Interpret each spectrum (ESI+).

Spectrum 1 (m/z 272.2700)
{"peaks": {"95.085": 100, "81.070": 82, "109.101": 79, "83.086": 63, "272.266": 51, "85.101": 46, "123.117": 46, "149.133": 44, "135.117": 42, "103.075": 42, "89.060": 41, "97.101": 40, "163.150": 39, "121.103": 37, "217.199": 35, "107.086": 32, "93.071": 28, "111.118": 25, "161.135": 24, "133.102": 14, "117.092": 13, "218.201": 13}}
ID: Fragments with one fitting formula: 97.101 C7H13+, 85.101 C6H13+, 83.086 C6H11+. Candidate ion formulas, none certain: C15H34N3O+ (score 0.11, explains 62%). Observed at 13 s.

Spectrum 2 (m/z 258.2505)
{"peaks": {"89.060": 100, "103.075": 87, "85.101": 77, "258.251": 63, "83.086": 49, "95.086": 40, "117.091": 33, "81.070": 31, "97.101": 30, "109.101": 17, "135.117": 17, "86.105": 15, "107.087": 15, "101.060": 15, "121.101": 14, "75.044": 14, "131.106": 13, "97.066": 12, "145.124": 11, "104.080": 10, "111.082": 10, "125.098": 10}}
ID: The ion is C16H33O2+. The selected precursor is its M+1 isotope peak. (p = 0.94). Observed at 28 s.

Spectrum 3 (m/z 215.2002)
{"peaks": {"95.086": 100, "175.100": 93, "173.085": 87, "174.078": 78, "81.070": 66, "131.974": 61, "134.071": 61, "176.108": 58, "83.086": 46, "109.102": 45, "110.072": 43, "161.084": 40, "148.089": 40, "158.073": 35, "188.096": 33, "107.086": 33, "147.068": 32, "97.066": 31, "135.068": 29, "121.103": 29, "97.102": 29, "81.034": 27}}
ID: Tentative composition C13H27O2+. Much of the strong signal is not assigned to this ion. Observed at 32 s.

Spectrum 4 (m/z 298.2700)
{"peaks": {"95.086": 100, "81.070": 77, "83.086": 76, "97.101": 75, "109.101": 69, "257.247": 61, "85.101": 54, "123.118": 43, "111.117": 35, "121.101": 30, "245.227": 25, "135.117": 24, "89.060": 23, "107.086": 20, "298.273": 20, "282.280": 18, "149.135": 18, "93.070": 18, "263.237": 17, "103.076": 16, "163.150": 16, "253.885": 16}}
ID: Fragments with one fitting formula: 97.101 C7H13+, 95.086 C7H11+, 93.070 C7H9+, 89.060 C4H9O2+, 85.101 C6H13+, 83.086 C6H11+, 81.070 C6H9+. Commonly read as 89.060 (polyethylene glycol unit), though other structures fit. Observed at 32 s.

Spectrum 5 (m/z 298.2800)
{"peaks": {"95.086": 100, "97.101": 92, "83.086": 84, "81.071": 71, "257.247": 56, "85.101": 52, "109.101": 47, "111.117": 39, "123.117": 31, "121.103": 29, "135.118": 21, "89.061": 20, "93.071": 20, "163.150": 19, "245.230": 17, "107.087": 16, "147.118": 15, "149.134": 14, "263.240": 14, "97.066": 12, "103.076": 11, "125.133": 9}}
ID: Fragments with one fitting formula: 97.101 C7H13+, 97.066 C6H9O+, 95.086 C7H11+, 93.071 C7H9+, 89.061 C4H9O2+, 85.101 C6H13+, 83.086 C6H11+, 81.071 C6H9+. Commonly read as 89.061 (polyethylene glycol unit), though other structures fit. Observed at 56 s.

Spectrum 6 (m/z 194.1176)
{"peaks": {"194.117": [100, "precursor"], "135.044": [46, "C8H7O2+"], "138.066": 26, "89.060": 18, "133.086": 5, "136.047": 5, "172.953": 4, "107.050": [3, "C7H7O+"], "95.085": [3, "C7H11+"], "93.070": [3, "C7H9+"], "121.101": 3, "170.973": 2, "81.070": [2, "C6H9+"], "190.963": 2, "135.117": 2, "177.166": 2, "83.050": 2, "110.072": 2, "178.052": 2, "141.972": 2, "109.960": 2, "109.102": 1}}
ID: Tentative composition C11H16NO2+. A better scan would help confirm this. (p = 0.90). Observed at 68 s.

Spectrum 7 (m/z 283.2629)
{"peaks": {"83.086": [100, "C6H11+"], "95.086": [98, "C7H11+"], "97.101": [90, "C7H13+"], "81.071": [86, "C6H9+"], "135.117": 78, "85.101": [72, "C6H13+"], "247.242": [69, "C18H31+"], "121.101": 66, "149.133": [66, "C11H17+"], "109.101": [60, "C8H13+"], "107.086": [57, "C8H11+"], "93.070": [44, "C7H9+"], "163.148": 43, "111.118": 39, "97.065": [38, "C6H9O+"], "139.112": [37, "C9H15O+"], "125.096": [36, "C8H13O+"], "265.252": [32, "C18H33O+"], "153.127": [31, "C10H17O+"], "123.118": 29, "111.081": [25, "C7H11O+"], "177.164": 25}}
ID: Ion C18H35O2+, likely [M+H]+ of C18H34O2; structure open. Class: Fatty Acyls. (p = 0.87). Observed at 90 s.

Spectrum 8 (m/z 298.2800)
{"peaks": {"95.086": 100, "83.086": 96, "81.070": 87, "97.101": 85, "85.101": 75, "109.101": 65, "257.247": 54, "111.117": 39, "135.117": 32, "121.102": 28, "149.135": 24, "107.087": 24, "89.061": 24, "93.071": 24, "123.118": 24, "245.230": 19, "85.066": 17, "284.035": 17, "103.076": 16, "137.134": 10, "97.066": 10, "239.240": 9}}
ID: Fragments with one fitting formula: 97.101 C7H13+, 97.066 C6H9O+, 95.086 C7H11+, 93.071 C7H9+, 89.061 C4H9O2+, 85.101 C6H13+, 85.066 C5H9O+, 83.086 C6H11+, 81.070 C6H9+. Commonly read as 89.061 (polyethylene glycol unit), though other structures fit. Observed at 97 s.

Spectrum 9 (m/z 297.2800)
{"peaks": {"130.159": 100, "83.086": [83, "C6H11+"], "97.101": [74, "C7H13+"], "95.086": [72, "C7H11+"], "232.929": 65, "81.070": [62, "C6H9+"], "250.939": 50, "257.247": [43, "C16H33O2+"], "85.101": [40, "C6H13+"], "109.101": [38, "C8H13+"], "111.118": 35, "135.117": 33, "283.029": 29, "107.086": [29, "C8H11+"], "121.101": 29, "123.118": 26, "149.134": 25, "97.066": [20, "C6H9O+"], "131.164": 20, "93.071": [20, "C7H9+"], "279.236": 17, "237.224": 15}}
ID: The ion is C19H37O2+. (p = 0.96). Observed at 142 s.

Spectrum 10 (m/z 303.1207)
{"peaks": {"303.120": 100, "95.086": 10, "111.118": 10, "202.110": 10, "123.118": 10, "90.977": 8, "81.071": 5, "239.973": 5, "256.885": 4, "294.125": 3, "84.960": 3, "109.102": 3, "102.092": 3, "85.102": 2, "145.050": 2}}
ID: Tentative composition C15H20NaO5+. Another ion of the same compound would help confirm this. Observed at 200 s.

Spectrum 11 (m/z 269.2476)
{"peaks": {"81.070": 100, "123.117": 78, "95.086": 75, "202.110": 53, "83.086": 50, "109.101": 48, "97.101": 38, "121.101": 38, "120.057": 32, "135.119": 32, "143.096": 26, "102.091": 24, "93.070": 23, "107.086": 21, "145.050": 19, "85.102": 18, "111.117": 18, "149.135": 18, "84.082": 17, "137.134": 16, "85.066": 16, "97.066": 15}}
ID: Fragments with one fitting formula: 111.117 C8H15+, 109.101 C8H13+, 97.101 C7H13+, 97.066 C6H9O+, 95.086 C7H11+, 85.102 C6H13+, 85.066 C5H9O+, 83.086 C6H11+, 81.070 C6H9+. Observed at 204 s.

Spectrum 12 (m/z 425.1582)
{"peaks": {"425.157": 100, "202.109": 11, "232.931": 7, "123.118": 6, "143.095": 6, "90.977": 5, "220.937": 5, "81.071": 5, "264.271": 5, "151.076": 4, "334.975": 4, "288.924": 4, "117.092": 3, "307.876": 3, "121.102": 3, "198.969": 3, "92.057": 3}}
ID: The ion is C22H26NaO7+. Another ion of the same compound would help confirm this. Observed at 244 s.

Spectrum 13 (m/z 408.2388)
{"peaks": {"151.075": [100, "C9H11O2+"], "340.167": [18, "C21H24O4+•"], "355.191": [14, "C22H27O4+"], "165.091": [11, "C10H13O2+"], "152.079": 10, "177.091": [9, "C11H13O2+"], "217.122": [8, "C14H17O2+"], "341.170": 6, "184.073": 5, "356.193": 5, "147.082": 4, "136.054": 4, "123.118": 4, "202.110": 4, "137.061": 4, "203.110": 3, "81.071": 3, "163.078": 3, "191.109": 3, "116.108": 2}}
ID: [M+NH4]+ of C22H30O6; best candidate, uncertain: 2,3-bis[(3,4-dimethoxyphenyl)methyl]butane-1,4-diol, COc1ccc(CC(CO)C(CO)Cc2ccc(OC)c(OC)c2)cc1OC. Class: Dibenzylbutane lignans. (p = 0.51). Observed at 248 s.
Ranked candidates for C22H30O6 [M+NH4]+: 2,3-bis[(3,4-dimethoxyphenyl)methyl]butane-1,4-diol, COc1ccc(CC(CO)C(CO)Cc2ccc(OC)c(OC)c2)cc1OC: 51% | not listed: 49%

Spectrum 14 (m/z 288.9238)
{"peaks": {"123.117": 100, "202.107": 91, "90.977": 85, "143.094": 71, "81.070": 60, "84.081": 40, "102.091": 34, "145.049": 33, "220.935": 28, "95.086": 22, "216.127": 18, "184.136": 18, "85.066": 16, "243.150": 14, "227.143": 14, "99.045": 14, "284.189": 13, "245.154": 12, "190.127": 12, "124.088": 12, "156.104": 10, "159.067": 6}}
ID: Fragments with one fitting formula: 85.066 C5H9O+, 84.081 C5H10N+, 81.070 C6H9+. Commonly read as 84.081 (lysine or pipecolate immonium), though other structures fit. Observed at 285 s.

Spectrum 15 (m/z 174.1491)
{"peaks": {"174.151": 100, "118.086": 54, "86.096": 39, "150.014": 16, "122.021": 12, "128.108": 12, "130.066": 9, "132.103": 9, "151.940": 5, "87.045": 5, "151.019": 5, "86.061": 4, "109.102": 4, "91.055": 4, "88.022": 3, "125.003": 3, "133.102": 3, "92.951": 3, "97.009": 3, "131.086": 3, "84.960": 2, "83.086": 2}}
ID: Losses from the precursor: C3H6 to 132.103, C2H6O to 128.108, C4H8 to 118.086. Fragments with one fitting formula: 118.086 C5H12NO2+, 87.045 C4H7O2+, 86.096 C5H12N+, 86.061 C4H8NO+. Commonly read as 86.096 (leucine or isoleucine immonium), though other structures fit. Candidate ion formulas, none certain: C9H20NO2+ (score 0.32, explains 40%). Observed at 289 s.

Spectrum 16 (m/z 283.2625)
{"peaks": {"95.086": [100, "C7H11+"], "83.086": [72, "C6H11+"], "81.070": [68, "C6H9+"], "109.101": [65, "C8H13+"], "97.101": [63, "C7H13+"], "85.101": [62, "C6H13+"], "135.117": 62, "121.101": 46, "247.246": 37, "111.118": 33, "163.150": 33, "97.066": [33, "C6H9O+"], "111.082": 33, "107.086": [32, "C8H11+"], "149.135": 30, "167.145": 28, "93.071": [28, "C7H9+"], "125.097": 27, "89.061": 26, "153.129": 24, "191.182": 23, "139.113": [22, "C9H15O+"]}}
ID: Ion C18H35O2+, likely [M+H]+ of C18H34O2; structure open. Class: Fatty Acyls. (p = 0.86). Observed at 293 s.

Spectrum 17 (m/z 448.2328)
{"peaks": {"133.065": [100, "C9H9O+"], "297.132": [29, "C15H21O6+"], "134.070": 13, "250.178": 11, "279.123": [9, "C15H19O5+"], "298.141": 7, "119.087": 5, "222.150": [5, "C13H20NO2+"], "129.056": 5, "81.035": 4, "151.077": 4, "135.082": 4, "120.090": 4, "111.045": 3, "376.264": 3}}
ID: Ion C24H34NO7+, likely [M+NH4]+ of C24H30O7; structure open. Class: Benzene and substituted derivatives. (p = 0.89). Observed at 300 s.

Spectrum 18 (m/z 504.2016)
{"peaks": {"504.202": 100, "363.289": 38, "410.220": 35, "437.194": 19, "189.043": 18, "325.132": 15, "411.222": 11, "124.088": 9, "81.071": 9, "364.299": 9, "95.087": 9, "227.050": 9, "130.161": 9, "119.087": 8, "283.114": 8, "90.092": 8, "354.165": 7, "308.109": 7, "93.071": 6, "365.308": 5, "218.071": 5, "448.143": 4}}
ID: Fragments with one fitting formula: 95.087 C7H11+, 93.071 C7H9+, 90.092 C4H12NO+, 81.071 C6H9+. Observed at 302 s.

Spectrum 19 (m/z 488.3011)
{"peaks": {"119.086": [100, "C9H11+"], "135.080": [18, "C9H11O+"], "120.090": 9, "75.101": 6, "107.087": 5, "415.219": 5}}
ID: Tentative composition C28H42NO6+. A better scan would help confirm this. (p = 0.63). Observed at 303 s.

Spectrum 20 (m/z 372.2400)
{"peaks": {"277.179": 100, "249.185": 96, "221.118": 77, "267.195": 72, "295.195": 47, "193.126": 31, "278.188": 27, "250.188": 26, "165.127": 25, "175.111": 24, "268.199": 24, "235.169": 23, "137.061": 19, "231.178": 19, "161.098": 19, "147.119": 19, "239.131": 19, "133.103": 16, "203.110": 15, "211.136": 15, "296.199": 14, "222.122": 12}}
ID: Not annotated. Observed at 304 s.

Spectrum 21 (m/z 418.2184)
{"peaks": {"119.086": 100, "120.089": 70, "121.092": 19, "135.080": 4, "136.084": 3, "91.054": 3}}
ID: Fragments with one fitting formula: 119.086 C9H11+. Candidate ion formulas, none certain: C18H32N3O8+ (score 0.09, explains 81%). Observed at 317 s.

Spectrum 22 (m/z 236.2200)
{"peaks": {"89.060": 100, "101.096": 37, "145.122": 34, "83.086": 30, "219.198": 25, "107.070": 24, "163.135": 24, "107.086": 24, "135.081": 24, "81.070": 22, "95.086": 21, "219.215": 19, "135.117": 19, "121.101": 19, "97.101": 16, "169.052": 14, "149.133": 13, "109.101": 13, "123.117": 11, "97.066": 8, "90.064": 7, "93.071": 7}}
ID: Fragments with one fitting formula: 107.070 C4H11O3+. Observed at 329 s.

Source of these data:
Organisms in the study include: Homo sapiens, Propionibacterium acnes
MS platform: Q Exactive
Preparation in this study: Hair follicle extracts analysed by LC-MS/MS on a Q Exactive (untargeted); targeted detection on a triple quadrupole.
Project: hair follicles propimycin detection
Repository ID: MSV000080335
